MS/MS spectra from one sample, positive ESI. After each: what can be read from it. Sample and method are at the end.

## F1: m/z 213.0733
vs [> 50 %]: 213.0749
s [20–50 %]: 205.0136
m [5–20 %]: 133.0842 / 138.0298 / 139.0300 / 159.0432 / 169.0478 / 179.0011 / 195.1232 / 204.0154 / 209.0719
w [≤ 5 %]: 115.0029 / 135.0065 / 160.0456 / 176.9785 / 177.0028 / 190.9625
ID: Mass differences fit 3 H2O to 159.0432. No formula scored well. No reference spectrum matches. RT 2.5 min.

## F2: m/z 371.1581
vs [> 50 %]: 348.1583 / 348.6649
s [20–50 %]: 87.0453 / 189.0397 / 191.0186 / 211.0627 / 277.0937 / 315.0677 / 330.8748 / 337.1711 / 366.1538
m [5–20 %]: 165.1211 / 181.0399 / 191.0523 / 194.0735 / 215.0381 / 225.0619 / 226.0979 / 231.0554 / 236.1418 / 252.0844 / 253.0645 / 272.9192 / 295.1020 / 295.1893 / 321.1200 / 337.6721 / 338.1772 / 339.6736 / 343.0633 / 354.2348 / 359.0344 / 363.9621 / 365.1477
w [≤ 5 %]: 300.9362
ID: Mass differences fit H2S to 337.1711. Fragments with one fitting formula: 87.0453 C4H7O2+. No formula scored well. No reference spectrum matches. RT 3.0 min.

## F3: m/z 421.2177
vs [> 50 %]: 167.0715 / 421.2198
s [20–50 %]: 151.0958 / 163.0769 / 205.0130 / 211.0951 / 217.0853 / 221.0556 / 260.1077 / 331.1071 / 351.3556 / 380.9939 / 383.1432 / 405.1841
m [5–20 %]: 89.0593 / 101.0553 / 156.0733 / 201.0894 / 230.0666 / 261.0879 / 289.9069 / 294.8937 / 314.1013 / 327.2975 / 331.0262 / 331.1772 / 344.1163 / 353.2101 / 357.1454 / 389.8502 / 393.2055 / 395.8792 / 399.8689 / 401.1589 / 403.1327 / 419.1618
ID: Fragments with one fitting formula: 89.0593 C4H9O2+. Formula candidates: C18H33N2O9+, score 0.08. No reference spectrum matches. RT 3.1 min.

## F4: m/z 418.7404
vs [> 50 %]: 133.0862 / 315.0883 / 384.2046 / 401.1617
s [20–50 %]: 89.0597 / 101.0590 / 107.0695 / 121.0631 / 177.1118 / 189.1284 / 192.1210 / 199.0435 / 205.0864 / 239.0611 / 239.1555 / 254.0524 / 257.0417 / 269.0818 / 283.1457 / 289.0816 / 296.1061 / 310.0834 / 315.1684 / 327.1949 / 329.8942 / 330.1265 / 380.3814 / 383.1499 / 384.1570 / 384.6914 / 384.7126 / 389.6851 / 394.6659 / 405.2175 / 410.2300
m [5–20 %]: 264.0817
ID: Fragments with one fitting formula: 107.0695 C4H11O3+, 89.0597 C4H9O2+. No formula scored well. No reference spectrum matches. RT 3.1 min.

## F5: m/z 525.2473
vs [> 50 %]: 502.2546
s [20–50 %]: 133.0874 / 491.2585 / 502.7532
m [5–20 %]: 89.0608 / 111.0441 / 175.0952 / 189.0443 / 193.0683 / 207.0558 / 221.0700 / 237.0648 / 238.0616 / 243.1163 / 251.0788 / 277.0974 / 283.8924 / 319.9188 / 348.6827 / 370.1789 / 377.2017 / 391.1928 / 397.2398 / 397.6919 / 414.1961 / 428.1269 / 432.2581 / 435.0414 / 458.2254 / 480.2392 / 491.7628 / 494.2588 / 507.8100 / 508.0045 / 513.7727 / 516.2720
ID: Mass differences fit H2S to 491.2585. Fragments with one fitting formula: 89.0608 C4H9O2+. No formula scored well. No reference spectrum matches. RT 3.4 min.

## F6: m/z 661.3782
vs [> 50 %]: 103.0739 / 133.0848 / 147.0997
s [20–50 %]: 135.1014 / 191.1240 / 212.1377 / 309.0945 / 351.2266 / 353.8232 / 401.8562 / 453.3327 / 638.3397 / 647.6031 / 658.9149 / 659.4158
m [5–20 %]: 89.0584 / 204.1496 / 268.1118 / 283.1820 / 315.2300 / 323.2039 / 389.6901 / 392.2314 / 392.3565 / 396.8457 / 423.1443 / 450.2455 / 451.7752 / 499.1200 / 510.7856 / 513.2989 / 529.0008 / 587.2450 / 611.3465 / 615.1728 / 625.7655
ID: Fragments with one fitting formula: 135.1014 C6H15O3+, 89.0584 C4H9O2+. No formula scored well. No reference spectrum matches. RT 4.4 min.

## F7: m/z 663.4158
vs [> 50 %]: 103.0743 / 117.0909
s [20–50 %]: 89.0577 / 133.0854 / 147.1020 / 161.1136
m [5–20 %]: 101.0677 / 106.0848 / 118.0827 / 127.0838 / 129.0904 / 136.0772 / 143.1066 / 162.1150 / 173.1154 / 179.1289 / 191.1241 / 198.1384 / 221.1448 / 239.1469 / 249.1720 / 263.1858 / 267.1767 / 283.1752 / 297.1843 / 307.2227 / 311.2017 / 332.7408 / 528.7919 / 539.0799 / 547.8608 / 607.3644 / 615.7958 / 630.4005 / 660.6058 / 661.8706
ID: Best ion formula, uncertain: C30H63O15+. This spectrum alone may not be enough to confirm it. (p = 0.62). RT 5.2 min.
Possible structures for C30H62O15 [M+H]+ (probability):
COCCOCCOCCOCCOCCOCCOCCOCCOCCOCCOCCOCCOCCOCCOC: 32%
not listed: 68%
Fragment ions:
311.2017 = C21H27O2+
297.1843 = C20H25O2+
283.1752 = C12H27O7+
267.1767 = C19H23O+
263.1858 = C13H27O5+
249.1720 = C12H25O5+
239.1469 = C10H23O6+
179.1289 = C8H19O4+
173.1154 = C9H17O3+
147.1020 = C7H15O3+
143.1066 = C8H15O2+
133.0854 = C6H13O3+
129.0904 = C7H13O2+
117.0909 = C6H13O2+
103.0743 = C5H11O2+

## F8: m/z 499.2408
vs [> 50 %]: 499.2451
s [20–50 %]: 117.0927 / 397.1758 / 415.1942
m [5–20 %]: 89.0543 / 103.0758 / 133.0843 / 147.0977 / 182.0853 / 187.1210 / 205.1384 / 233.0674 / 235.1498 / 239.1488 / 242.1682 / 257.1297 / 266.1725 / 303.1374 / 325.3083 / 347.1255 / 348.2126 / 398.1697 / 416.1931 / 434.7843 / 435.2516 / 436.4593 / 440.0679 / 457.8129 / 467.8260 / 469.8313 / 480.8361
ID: Tentatively Dexamethasone valerate, CCCCC(=O)OC1(C(=O)CO)C(C)CC2C3CCC4=CC(=O)C=CC4(C)C3(F)C(O)CC21C or a related isomer (C27H37FO6, [M+Na]+). Another ion of the same compound would help confirm this. (p = 0.65). RT 5.3 min.
Fragment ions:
499.2451 = C27H37FNaO6+ (precursor)
239.1488 = C10H23O6+
117.0927 = C6H13O2+
103.0758 = C5H11O2+

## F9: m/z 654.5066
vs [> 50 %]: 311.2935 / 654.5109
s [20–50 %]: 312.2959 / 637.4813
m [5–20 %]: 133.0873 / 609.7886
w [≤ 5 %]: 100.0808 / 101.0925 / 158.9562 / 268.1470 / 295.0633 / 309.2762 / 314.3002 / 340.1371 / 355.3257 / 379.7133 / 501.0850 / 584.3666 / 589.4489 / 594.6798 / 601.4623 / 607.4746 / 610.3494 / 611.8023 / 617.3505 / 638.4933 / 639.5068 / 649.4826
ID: Mass differences fit NH3 to 637.4813. Formula candidates: C34H73NO8P+, score 0.25. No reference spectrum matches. RT 8.1 min.

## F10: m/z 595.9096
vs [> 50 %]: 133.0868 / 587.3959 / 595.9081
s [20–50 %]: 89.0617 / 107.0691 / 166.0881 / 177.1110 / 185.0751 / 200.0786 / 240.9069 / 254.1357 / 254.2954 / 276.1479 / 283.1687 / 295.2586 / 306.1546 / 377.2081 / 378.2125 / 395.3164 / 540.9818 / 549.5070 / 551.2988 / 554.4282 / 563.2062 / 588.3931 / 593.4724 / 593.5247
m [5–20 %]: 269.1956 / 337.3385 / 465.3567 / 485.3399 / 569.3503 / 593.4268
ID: Fragments with one fitting formula: 107.0691 C4H11O3+, 89.0617 C4H9O2+. No formula scored well. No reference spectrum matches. RT 8.2 min.

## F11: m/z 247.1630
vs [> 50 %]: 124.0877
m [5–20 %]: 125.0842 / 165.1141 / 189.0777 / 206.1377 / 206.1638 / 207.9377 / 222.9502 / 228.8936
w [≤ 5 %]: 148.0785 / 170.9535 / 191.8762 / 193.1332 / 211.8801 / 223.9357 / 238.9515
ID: The ion at 124.0877 would be the monomer if this is a proton-bound dimer. Formula candidates: C11H23N2O4+, score 0.13. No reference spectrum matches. RT 10.0 min.

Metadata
Species: Homo sapiens
Instrument: maXis
This injection: material: facial skin swab; method: C18 reverse phase, ESI positive, maXis; clinical group: healthy; extract: ethanol-water 1:1
Title: Shiseido skin samples
Keywords: skin, beauty products
